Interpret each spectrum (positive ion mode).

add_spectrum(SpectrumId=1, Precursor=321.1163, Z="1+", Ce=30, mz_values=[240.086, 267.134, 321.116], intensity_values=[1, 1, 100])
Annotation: Ion formula probably C11H22NaO9+. This ion alone may not settle the call. Elutes at 466 s.

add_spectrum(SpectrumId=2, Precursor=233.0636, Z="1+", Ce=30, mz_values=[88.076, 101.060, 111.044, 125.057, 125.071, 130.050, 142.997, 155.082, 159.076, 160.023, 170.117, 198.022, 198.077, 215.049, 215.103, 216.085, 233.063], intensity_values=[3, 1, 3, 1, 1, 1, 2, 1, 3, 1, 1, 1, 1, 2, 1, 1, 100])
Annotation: The ion is C7H14NaO7+. This scan alone may not settle the call. Elutes at 467 s.

add_spectrum(SpectrumId=3, Precursor=202.1263, Z="1+", Ce=30, mz_values=[55.055, 56.050, 58.066, 65.006, 67.054, 69.070, 70.065, 72.081, 79.054, 81.070, 82.065, 84.044, 84.081, 93.070, 95.086, 96.081, 97.101, 110.097, 114.055, 116.071, 121.101, 130.050, 138.055, 138.128, 140.071, 156.066, 184.061, 202.126], intensity_values=[1, 3, 2, 8, 1, 1, 9, 2, 4, 3, 6, 2, 1, 15, 4, 6, 1, 1, 6, 1, 7, 2, 3, 37, 2, 16, 5, 100], assignment=["", "C3H6N+", "C3H8N+", "CH5OS+", "", "", "C4H8N+", "C4H10N+", "C6H7+", "C6H9+", "C5H8N+", "C4H6NO+", "", "C7H9+", "C7H11+", "C6H10N+", "", "", "", "", "C9H13+", "", "", "C9H16N+", "", "", "", "C10H20NOS+ precursor"])
Annotation: Likely 9-methanesulfinylnonanenitrile, C[S+]([O-])CCCCCCCCC#N (C10H19NOS, [M+H]+). Class: Sulfoxides. Elutes at 467 s.
Structure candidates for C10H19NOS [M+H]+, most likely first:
- 9-methanesulfinylnonanenitrile, C[S+]([O-])CCCCCCCCC#N (0.74)
- something else (0.26)

add_spectrum(SpectrumId=4, Precursor=104.0708, Ce=30, mz_values=[56.050, 58.065, 60.081, 62.929, 68.050, 69.034, 86.060, 87.044, 87.069, 104.071], intensity_values=[24, 39, 23, 22, 3, 30, 32, 100, 2, 20], assignment=["C3H6N+", "C3H8N+", "C3H10N+", "", "", "C4H5O+", "C4H8NO+", "C4H7O2+", "", "C4H10NO2+ precursor"])
Annotation: The ion is C4H10NO2+. This scan alone may not settle the call. Elutes at 468 s.

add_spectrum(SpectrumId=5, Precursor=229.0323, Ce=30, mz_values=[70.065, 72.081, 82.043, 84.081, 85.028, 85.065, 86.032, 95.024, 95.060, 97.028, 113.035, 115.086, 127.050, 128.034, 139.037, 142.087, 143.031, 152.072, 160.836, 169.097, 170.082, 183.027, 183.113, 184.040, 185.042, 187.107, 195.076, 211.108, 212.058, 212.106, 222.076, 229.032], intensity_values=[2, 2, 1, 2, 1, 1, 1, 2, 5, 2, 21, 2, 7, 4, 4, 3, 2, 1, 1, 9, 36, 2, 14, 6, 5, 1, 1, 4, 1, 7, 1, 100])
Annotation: C7H10NaO7+; most likely C7H10O7 as [M+Na]+. No structure assigned. Elutes at 469 s.

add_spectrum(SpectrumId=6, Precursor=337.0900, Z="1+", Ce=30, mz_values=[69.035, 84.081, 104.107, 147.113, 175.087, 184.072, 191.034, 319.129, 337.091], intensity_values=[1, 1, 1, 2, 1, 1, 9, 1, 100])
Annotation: The ion is C11H22KO9+. This ion alone may not settle the call. Elutes at 469 s.

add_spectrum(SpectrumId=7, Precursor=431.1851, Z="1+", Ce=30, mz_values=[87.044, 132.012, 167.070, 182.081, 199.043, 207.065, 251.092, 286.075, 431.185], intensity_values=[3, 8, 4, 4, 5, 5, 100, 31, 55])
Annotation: Tentative formulas, best first: C19H31N2O7S+ (score 0.69, explains 100%). If C19H31N2O7S+: fragment formulas: 286.075 C12H16NO5S+, 251.092 C13H15O5+, 207.065 C11H11O4+, 199.043 C9H11O3S+, 167.070 C9H11O3+, 132.012 C4H6NO2S+. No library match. Elutes at 471 s.

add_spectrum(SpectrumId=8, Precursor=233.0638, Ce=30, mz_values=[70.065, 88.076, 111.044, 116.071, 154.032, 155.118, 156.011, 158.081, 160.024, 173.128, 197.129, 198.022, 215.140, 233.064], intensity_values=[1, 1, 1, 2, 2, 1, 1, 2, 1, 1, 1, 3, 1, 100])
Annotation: Fragments with one fitting formula: 111.044 C6H7O2+, 70.065 C4H8N+. No confident formula. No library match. Elutes at 471 s.

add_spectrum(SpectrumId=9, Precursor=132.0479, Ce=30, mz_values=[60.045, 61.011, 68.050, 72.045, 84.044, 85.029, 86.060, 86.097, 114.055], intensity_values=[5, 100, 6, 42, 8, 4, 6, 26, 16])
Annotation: Fragments with one fitting formula: 86.060 C4H8NO+, 84.044 C4H6NO+, 72.045 C3H6NO+, 68.050 C4H6N+, 60.045 C2H6NO+. No confident formula. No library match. Elutes at 472 s.

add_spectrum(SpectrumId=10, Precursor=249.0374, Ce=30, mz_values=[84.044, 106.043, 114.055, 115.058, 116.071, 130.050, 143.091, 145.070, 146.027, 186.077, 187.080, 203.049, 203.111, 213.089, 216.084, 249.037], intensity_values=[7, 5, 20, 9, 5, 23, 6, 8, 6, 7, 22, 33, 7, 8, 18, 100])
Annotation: The ion is C7H14KO7+. This ion alone may not settle the call. Some main peaks are unassigned, so the spectrum may be mixed. Elutes at 473 s.

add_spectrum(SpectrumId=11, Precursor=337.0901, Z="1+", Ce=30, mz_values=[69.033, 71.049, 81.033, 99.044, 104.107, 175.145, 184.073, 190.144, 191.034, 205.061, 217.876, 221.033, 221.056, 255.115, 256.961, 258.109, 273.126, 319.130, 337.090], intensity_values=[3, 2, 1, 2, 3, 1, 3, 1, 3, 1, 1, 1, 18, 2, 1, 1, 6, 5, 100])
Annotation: Fragments with one fitting formula: 104.107 C5H14NO+, 99.044 C5H7O2+, 81.033 C5H5O+, 71.049 C4H7O+, 69.033 C4H5O+. No confident formula. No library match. Elutes at 473 s.

add_spectrum(SpectrumId=12, Precursor=256.0819, Z="1+", Ce=30, mz_values=[57.034, 73.029, 85.028, 115.039, 124.040, 133.050], intensity_values=[3, 2, 2, 2, 100, 6], assignment=["", "", "", "", "C6H6NO2+", "C5H9O4+"])
Annotation: Likely ribosylnicotinic acid, O=C([O-])c1ccc[n+](C2OC(CO)C(O)C2O)c1 (C11H14NO6, [M]+). Class: Organooxygen compounds. Elutes at 473 s.
Structure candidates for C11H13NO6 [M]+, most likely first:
- ribosylnicotinic acid, O=C([O-])c1ccc[n+](C2OC(CO)C(O)C2O)c1 (0.83)
- something else (0.17)

add_spectrum(SpectrumId=13, Precursor=116.0708, Z="1+", Ce=30, mz_values=[70.065, 116.071], intensity_values=[100, 27], assignment=["C4H8N+ pyrrolinium (proline/pyrrolidine immonium)", "C5H10NO2+ precursor"])
Annotation: Proline, O=C(O)C1CCCN1; C5H9NO2, [M+H]+. No standard was run. Class: Carboxylic acids and derivatives. This scan alone may not settle the call. Elutes at 473 s.
Structure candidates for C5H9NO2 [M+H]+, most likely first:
- Proline, O=C(O)C1CCCN1 (0.90)
- something else (0.10)

add_spectrum(SpectrumId=14, Precursor=292.2023, Z="1+", Ce=30, mz_values=[58.066, 61.011, 70.065, 72.081, 75.092, 112.112, 118.069, 129.139, 130.050, 146.165, 147.044, 147.076, 155.118, 204.102, 218.118, 235.144, 275.176, 292.202], intensity_values=[2, 1, 11, 13, 2, 8, 41, 10, 2, 15, 58, 5, 3, 7, 12, 2, 18, 100], assignment=["", "", "C4H8N+", "C4H10N+", "C3H11N2+", "C7H14N+", "", "C7H17N2+", "", "C7H20N3+", "C9H7O2+", "", "C8H15N2O+", "C12H14NO2+", "C13H16NO2+", "C13H19N2O2+", "C16H23N2O2+", "C16H26N3O2+ precursor"])
Annotation: [M+H]+ of C16H25N3O2; best candidate, uncertain: p-Coumaroyl spermidine, NCCCNCCCCNC(=O)C=Cc1ccc(O)cc1. Elutes at 474 s.
Structure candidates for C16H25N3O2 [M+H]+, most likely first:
- p-Coumaroyl spermidine, NCCCNCCCCNC(=O)C=Cc1ccc(O)cc1 (0.53)
- NCCCCNCCCNC(=O)C=Cc1ccc(O)cc1 (in silico) (0.04)
- something else (0.43)

add_spectrum(SpectrumId=15, Precursor=160.0792, Ce=30, mz_values=[53.039, 54.034, 55.055, 61.011, 65.006, 67.054, 69.070, 70.065, 74.990, 79.054, 95.049, 96.081, 105.045, 112.076, 114.055, 114.091, 115.058, 142.996, 143.052, 160.079], intensity_values=[4, 2, 6, 14, 22, 30, 35, 6, 3, 12, 22, 100, 4, 3, 2, 2, 17, 9, 4, 77], assignment=["", "", "C4H7+", "C2H5S+", "CH5OS+", "C5H7+", "C5H9+", "C4H8N+", "", "C6H7+", "C6H7O+", "C6H10N+", "", "", "", "", "C6H11S+", "", "", "C7H14NOS+ precursor"])
Annotation: Tentatively 6-methylsulfinylhexanenitrile, C[S+]([O-])CCCCCC#N or a related isomer (C7H13NOS, [M+H]+). Elutes at 475 s.
Structure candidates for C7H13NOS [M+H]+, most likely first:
- 6-methylsulfinylhexanenitrile, C[S+]([O-])CCCCCC#N (0.31)
- 6-(methylthio)hexanenitrile oxide, CSCCCCCC#[N+][O-] (0.07)
- something else (0.62)

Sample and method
Species: Arabidopsis thaliana
MS platform: Thermo Q Exactive HF hybrid Orbitrap
This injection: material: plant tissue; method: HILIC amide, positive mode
Dataset: Arabidopsis Nit1 knockout metabolomics
Accession: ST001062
